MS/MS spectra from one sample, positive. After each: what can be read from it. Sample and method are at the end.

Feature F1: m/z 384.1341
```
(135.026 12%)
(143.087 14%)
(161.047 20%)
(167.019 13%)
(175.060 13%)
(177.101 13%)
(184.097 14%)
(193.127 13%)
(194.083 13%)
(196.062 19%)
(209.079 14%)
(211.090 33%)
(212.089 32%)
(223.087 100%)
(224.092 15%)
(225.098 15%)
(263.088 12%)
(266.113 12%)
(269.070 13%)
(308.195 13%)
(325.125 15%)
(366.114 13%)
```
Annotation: Low-mass fragments fit 143.087 C11H11+. Eluted at 4.0 min.

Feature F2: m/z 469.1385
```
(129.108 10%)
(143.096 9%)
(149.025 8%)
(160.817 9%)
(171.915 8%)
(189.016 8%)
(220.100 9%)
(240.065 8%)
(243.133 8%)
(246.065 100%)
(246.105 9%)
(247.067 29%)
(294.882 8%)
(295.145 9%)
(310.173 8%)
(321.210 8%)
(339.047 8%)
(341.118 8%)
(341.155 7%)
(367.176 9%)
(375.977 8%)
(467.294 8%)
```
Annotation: Likely phenazine-1-carboxamide, NC(=O)c1cccc2nc3ccccc3nc12 (C13H9N3O, [2M+Na]+). Likely class: Diazanaphthalenes. Another ion of the same compound would help confirm this. Eluted at 4.3 min.

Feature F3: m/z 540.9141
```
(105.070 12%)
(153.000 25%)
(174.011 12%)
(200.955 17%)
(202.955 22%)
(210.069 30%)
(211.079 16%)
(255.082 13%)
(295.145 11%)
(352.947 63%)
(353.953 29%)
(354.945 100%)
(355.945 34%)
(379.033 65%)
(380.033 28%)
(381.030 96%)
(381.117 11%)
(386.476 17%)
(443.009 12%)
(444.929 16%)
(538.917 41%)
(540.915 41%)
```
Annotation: Low-mass fragments fit 105.070 C8H9+. Eluted at 5.1 min.

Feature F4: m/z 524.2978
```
(81.067 10%)
(93.070 11%) "C7H9+"
(109.102 20%) "C8H13+"
(111.083 19%)
(111.125 14%)
(121.107 10%)
(125.096 12%) "C8H13O+"
(135.116 11%) "C10H15+"
(149.134 16%)
(155.010 11%) "C3H8O5P+"
(173.023 9%)
(207.072 10%)
(225.073 10%)
(226.145 12%) "C12H20NO3+"
(265.262 10%)
(313.202 11%) "C17H29O5+"
(339.179 10%)
(339.288 100%) "C21H39O3+"
(340.289 21%)
(340.355 12%) "C22H46NO+"
(341.306 13%) "C21H41O3+"
(383.329 10%)
```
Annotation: Tentatively the lipid LPS 18:1 (C24H46NO9P, [M+H]+). Eluted at 6.6 min.

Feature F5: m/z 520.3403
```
(54.917 6%)
(72.938 8%)
(86.100 7%)
(124.996 14%)
(127.110 7%)
(167.053 6%)
(167.073 5%)
(173.011 5%)
(177.175 7%)
(179.104 6%)
(184.074 100%) "C5H15NO4P+"
(185.080 12%)
(185.993 6%)
(186.078 5%)
(222.893 6%)
(232.979 7%)
(250.918 5%)
(300.197 6%)
(310.765 5%)
(419.270 8%) "C25H40O3P+"
(503.172 6%)
(520.335 6%) "C26H51NO7P+ (precursor)"
```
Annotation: Tentatively the lipid LPC 18:2 (C26H50NO7P, [M+H]+). Eluted at 6.4 min.

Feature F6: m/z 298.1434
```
(95.089 9%)
(98.099 8%)
(116.074 8%)
(122.065 8%)
(160.905 8%)
(162.077 7%)
(170.051 8%)
(179.096 9%)
(184.076 9%) "C12H10NO+"
(186.071 8%)
(196.075 16%) "C13H10NO+"
(198.062 8%)
(210.082 10%)
(211.064 9%)
(223.064 10%)
(224.070 100%) "C14H10NO2+ (loss of C4H10O)"
(225.074 17%)
(238.125 9%)
(239.088 9%)
(252.104 9%) "C16H14NO2+ (loss of C2H6O)"
(257.246 8%)
(281.140 9%)
```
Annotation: Ion C18H20NO3+, likely [M+H]+ of C18H19NO3; structure open. Eluted at 5.7 min.

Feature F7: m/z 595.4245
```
(157.125 5%)
(184.075 5%) "C12H10NO+"
(228.988 5%)
(252.265 6%)
(269.164 5%) "C17H21N2O+"
(285.002 5%)
(286.214 13%)
(293.215 5%)
(296.195 14%)
(296.222 7%)
(298.217 100%) "C20H28NO+"
(299.041 6%)
(299.220 48%)
(299.264 9%)
(300.226 5%)
(302.214 9%) "C19H28NO2+"
(314.214 9%) "C20H28NO2+"
(335.225 5%)
(339.286 5%)
(371.153 6%)
(408.907 6%)
(498.257 5%)
```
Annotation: Tentative composition C40H55N2O2+. This scan alone may not settle the call. Eluted at 6.6 min.

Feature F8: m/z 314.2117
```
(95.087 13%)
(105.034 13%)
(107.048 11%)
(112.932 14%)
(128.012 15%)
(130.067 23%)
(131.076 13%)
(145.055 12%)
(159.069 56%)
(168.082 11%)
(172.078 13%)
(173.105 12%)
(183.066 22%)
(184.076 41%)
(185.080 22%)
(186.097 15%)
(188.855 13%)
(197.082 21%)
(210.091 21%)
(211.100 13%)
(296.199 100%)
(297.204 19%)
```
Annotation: Neutral losses: H2O to 296.199. Low-mass fragments fit 95.087 C7H11+. Eluted at 5.7 min.

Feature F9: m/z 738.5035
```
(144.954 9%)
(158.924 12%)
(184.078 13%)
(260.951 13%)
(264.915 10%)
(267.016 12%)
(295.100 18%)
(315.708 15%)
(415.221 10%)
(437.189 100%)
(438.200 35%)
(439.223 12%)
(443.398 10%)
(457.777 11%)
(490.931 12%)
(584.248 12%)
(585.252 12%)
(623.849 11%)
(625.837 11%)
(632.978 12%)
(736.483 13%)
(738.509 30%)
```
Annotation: Tentative composition C41H73NO8P+. This scan alone may not settle the call. Much of the strong signal is not assigned to this ion. Eluted at 6.2 min.

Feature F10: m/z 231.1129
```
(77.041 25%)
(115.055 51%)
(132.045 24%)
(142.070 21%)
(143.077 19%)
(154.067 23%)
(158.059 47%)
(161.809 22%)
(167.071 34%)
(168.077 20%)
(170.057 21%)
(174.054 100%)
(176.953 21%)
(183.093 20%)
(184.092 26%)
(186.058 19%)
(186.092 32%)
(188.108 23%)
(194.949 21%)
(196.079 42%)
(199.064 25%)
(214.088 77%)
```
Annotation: Ion C13H15N2O2+, likely [M+H]+ of C13H14N2O2; structure open. Much of the strong signal is not assigned to this ion. Eluted at 2.8 min.

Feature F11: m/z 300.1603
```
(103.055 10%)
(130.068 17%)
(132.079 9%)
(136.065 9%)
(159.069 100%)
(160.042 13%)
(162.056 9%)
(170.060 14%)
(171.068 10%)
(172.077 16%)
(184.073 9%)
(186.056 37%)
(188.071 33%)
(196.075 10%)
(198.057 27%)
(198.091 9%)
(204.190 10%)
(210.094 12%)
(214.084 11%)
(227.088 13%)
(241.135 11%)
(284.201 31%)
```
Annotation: Ion C18H22NO3+, likely [M+H]+ of C18H21NO3; structure open. Eluted at 5.6 min.

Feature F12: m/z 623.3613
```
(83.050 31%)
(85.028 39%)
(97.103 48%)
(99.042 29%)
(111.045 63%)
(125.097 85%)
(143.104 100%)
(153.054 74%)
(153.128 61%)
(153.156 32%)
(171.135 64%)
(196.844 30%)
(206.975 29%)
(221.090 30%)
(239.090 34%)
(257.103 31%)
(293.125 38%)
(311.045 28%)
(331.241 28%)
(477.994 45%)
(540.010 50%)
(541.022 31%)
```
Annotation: Tentative composition C30H55O13+. Eluted at 6.3 min.

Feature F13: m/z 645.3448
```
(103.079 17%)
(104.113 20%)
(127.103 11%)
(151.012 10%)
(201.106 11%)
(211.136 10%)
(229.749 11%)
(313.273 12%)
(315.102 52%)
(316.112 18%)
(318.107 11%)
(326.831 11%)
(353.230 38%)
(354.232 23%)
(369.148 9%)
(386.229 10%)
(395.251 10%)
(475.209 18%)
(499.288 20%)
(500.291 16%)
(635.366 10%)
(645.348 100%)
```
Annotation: Ion formula C30H54NaO13+; adduct and structure open. This scan alone may not settle the call. Eluted at 6.3 min.

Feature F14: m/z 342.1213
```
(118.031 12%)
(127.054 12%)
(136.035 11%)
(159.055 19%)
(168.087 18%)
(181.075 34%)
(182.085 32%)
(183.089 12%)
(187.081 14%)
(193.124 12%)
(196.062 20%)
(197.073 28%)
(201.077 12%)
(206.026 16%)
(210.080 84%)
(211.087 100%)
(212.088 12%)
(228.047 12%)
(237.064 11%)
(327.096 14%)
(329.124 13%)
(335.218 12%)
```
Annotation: Neutral losses: C5H8O4 to 210.080, C6H10O4 to 196.062. Eluted at 4.7 min.

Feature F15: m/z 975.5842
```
(147.063 4%)
(153.125 6%) "C8H18NaO+"
(228.125 5%)
(314.241 5%)
(332.249 5%)
(369.270 5%)
(421.354 6%) "C23H49O6+"
(422.336 5%)
(479.216 5%)
(488.209 4%)
(490.099 5%)
(494.324 5%)
(498.252 7%)
(499.286 100%)
(500.051 4%)
(500.220 4%)
(500.292 38%)
(500.349 5%)
(501.290 11%) "C22H45O12+"
(523.278 4%)
(883.031 4%)
(934.069 5%)
```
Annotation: Tentative composition C48H88NaO18+. Another ion of the same compound would help confirm this. Eluted at 6.7 min.

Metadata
Organism listed for the study: Homo sapiens
MS platform: maXis
Preparation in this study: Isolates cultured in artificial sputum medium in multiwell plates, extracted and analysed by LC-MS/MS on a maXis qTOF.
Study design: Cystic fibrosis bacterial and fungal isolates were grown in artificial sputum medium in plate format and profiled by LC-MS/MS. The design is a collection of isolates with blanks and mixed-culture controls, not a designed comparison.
Material: culture
Medium: artificial sputum medium
Title: CF Strains ASM Media
